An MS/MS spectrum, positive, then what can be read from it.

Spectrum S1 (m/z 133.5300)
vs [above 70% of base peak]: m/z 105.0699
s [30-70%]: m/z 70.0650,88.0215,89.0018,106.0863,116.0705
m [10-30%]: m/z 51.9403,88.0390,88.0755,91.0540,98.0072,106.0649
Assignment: Unassigned. Observed at 12.5 min.

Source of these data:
Source given for the study: built environment
MS platform: Q Exactive
Preparation in this study: Cotton swabs moistened with 50% ethanol; extracted in ethanol-water (1:1); C18 reverse phase LC, positive ESI, Q Exactive Plus; sulfadimethoxine internal standard.
Method: C18 positive ESI Q Exactive Plus
Extract: 50% ethanol
Surface location: WomensRestroom_DoorHandle
Material: metal surface swab
Setting: research building
Project: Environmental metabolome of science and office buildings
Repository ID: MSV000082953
